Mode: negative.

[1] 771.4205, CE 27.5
71.014 83 C3H3O2-
171.103 82 C9H15O3-
197.118 56 C11H17O3-
201.113 36 C10H17O4-
207.103 50 C12H15O3-
209.118 100 C12H17O3-
225.113 70 C12H17O4-
253.093 37 C9H17O8-
291.196 31 C18H27O3-
309.207 90 C18H29O4-
Call: Best ion formula, uncertain: C39H63O15-. (p = 0.59).

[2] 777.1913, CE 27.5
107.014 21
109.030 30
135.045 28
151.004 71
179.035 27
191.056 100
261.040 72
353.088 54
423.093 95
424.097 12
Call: Small ions: 109.030 C6H5O2-. No confident formula. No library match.

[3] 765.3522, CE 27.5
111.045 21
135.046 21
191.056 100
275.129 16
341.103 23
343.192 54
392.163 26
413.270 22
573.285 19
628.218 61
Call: Small ions: 111.045 C6H7O2-. No confident formula. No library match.

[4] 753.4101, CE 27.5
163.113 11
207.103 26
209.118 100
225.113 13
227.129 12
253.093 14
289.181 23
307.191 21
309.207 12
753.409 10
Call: Small ions: 163.113 C11H15O-. No confident formula. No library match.

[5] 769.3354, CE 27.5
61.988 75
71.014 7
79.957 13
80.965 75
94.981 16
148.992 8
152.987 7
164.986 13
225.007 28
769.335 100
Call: Small ions: 71.014 C3H3O2-. No confident formula. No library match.

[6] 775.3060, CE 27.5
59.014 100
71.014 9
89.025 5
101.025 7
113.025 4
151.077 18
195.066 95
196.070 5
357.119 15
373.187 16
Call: Small ions: 101.025 C4H5O3-, 71.014 C3H3O2-, 59.014 C2H3O2-. No confident formula. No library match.

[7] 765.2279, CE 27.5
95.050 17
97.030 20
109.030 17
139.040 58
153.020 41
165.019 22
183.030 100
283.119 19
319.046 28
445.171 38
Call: Small ions: 139.040 C7H7O3-, 109.030 C6H5O2-, 97.030 C5H5O2-, 95.050 C6H7O-. No confident formula. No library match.

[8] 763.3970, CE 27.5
71.014 7 C3H3O2-
78.986 6 CH3O2S-
79.957 12
80.965 72 HO3S-
94.981 17 CH3O3S-
148.992 6 C4H5O4S-
152.986 6 C3H5O5S-
164.986 13 C4H5O5S-
225.007 23 C6H9O7S-
763.397 100 C37H63O14S- precursor
Call: A weak lead: SQDG 28:3;O2, C37H64O14S, [M-H]-. (p = 0.66).

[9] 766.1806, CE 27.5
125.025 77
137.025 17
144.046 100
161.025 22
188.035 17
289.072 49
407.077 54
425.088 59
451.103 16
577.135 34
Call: Small ions: 125.025 C6H5O3-. No confident formula. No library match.

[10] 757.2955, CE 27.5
71.014 10 C3H3O2-
75.009 10 C2H3O3-
85.030 12 C4H5O2-
113.025 13 C5H5O3-
121.030 56 C7H5O2-
165.092 27 C10H13O2-
249.061 38 C9H13O8-
371.097 100 C16H19O10-
371.136 15 C17H23O9-
372.101 11
Call: Best ion formula, uncertain: C35H49O18-. (p = 0.64).

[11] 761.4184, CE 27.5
71.014 7 C3H3O2-
78.986 6 CH3O2S-
79.957 12
80.965 73 HO3S-
94.981 18 CH3O3S-
134.976 6 C3H3O4S-
148.992 7 C4H5O4S-
164.986 14 C4H5O5S-
225.008 19 C6H9O7S-
761.418 100 C38H65O13S- precursor
Call: A weak lead: SQDG 29:3;O, C38H66O13S, [M-H]-. (p = 0.56).

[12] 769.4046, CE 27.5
71.014 100 C3H3O2-
171.103 83 C9H15O3-
205.087 23 C12H13O3-
207.103 23 C12H15O3-
209.118 83 C12H17O3-
223.098 66 C12H15O4-
253.093 32 C9H17O8-
291.197 40 C18H27O3-
309.207 76 C18H29O4-
769.404 33 C39H61O15- precursor
Call: Best ion formula, uncertain: C39H61O15-. (p = 0.75).

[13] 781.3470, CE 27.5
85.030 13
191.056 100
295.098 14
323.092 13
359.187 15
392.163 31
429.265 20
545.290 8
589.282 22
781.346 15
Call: Small ions: 85.030 C4H5O2-. No confident formula. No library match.

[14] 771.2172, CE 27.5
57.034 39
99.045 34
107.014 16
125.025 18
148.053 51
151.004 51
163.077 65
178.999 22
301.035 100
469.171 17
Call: Small ions: 125.025 C6H5O3-, 99.045 C5H7O2-, 57.034 C3H5O-. No confident formula. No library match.

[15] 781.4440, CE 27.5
71.014 10 C3H3O2-
78.986 7 CH3O2S-
79.957 18
80.965 98 HO3S-
94.981 22 CH3O3S-
148.992 7 C4H5O4S-
152.986 8 C3H5O5S-
164.987 16 C4H5O5S-
225.007 25 C6H9O7S-
781.444 100 C38H69O14S- precursor
Call: A weak lead: SQDG 29:1;O2, C38H70O14S, [M-H]-. (p = 0.51).

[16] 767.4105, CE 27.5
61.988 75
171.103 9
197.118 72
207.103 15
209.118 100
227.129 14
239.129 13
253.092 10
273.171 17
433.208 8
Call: Small ions: 171.103 C9H15O3-. No confident formula. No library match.

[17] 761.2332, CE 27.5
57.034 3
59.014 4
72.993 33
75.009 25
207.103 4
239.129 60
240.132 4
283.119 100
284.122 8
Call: Small ions: 75.009 C2H3O3-, 72.993 C2HO3-. No confident formula. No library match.

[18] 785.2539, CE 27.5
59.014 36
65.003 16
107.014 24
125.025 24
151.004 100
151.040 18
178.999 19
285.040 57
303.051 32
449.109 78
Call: Small ions: 125.025 C6H5O3-, 59.014 C2H3O2-. No confident formula. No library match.

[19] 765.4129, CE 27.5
71.014 7 C3H3O2-
78.986 5 CH3O2S-
79.957 11
80.965 70 HO3S-
94.981 15 CH3O3S-
148.992 6 C4H5O4S-
152.987 6 C3H5O5S-
164.986 13 C4H5O5S-
225.007 24 C6H9O7S-
765.413 100 C37H65O14S- precursor
Call: Best ion formula, uncertain: C37H65O14S-. (p = 0.50).

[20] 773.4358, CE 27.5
209.118 100 C12H17O3-
210.122 7
211.134 11 C12H19O3-
227.129 14 C12H19O4-
229.144 9 C12H21O4-
235.082 8 C9H15O7-
253.093 21 C9H17O8-
309.207 9 C18H29O4-
327.217 58 C18H31O5-
328.221 6
Call: Best ion formula, uncertain: C39H65O15-. (p = 0.59).

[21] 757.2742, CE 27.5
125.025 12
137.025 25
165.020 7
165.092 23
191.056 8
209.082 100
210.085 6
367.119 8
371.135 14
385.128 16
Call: Small ions: 125.025 C6H5O3-. No confident formula. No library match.

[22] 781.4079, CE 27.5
71.014 8 C3H3O2-
79.957 100
80.965 76 HO3S-
94.981 16 CH3O3S-
164.986 11 C4H5O5S-
225.007 27 C6H9O7S-
341.055 7 C11H17O10S-
763.397 36 C37H63O14S- loss of H2O
764.401 10
781.407 46 C37H65O15S- precursor
Call: C37H65O15S-; most likely C37H66O15S as [M-H]-. No structure assigned. (p = 0.76).

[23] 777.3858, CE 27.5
111.045 4
139.077 4 C8H11O2-
183.066 22 C9H11O4-
234.090 5
265.144 5 C15H21O4-
317.176 3
359.187 13
377.197 100 C21H29O6-
378.200 11
777.383 14 C45H53N4O8- precursor
Call: Best ion formula, uncertain: C45H53N4O8-. (p = 0.56).

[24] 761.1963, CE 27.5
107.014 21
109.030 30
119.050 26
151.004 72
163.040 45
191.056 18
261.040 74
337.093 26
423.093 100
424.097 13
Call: Small ions: 109.030 C6H5O2-. No confident formula. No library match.

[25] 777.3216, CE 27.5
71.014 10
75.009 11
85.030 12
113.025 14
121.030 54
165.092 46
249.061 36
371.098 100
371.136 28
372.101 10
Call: Small ions: 113.025 C5H5O3-, 85.030 C4H5O2-, 75.009 C2H3O3-, 71.014 C3H3O2-. No confident formula. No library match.

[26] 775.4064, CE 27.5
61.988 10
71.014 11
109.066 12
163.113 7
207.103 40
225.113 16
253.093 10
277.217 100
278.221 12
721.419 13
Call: Small ions: 163.113 C11H15O-, 109.066 C7H9O-, 71.014 C3H3O2-. No confident formula. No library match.

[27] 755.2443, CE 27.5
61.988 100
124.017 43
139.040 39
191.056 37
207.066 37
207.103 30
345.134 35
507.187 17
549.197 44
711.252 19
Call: Small ions: 139.040 C7H7O3-. No confident formula. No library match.

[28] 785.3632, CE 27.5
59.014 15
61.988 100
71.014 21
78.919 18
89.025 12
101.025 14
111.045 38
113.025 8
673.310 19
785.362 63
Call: Small ions: 113.025 C5H5O3-, 111.045 C6H7O2-, 101.025 C4H5O3-, 89.025 C3H5O3-, 71.014 C3H3O2-, 59.014 C2H3O2-. No confident formula. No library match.

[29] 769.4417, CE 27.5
59.014 5 C2H3O2-
71.014 11 C3H3O2-
171.103 10 C9H15O3-
209.118 100 C12H17O3-
210.122 6
227.129 15 C12H19O4-
253.093 10 C9H17O8-
291.196 60 C18H27O3-
292.200 6
527.286 5 C27H43O10-
Call: A weak lead: MGDG 31:5;O4, C40H66O14, [M-H]-. (p = 0.51).

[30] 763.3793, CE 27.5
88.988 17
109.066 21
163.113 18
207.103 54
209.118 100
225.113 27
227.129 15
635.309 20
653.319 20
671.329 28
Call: Small ions: 163.113 C11H15O-, 109.066 C7H9O-. No confident formula. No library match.

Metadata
Organism listed for the study: Hypericum longistylum
Acquired on: Q Exactive
Title: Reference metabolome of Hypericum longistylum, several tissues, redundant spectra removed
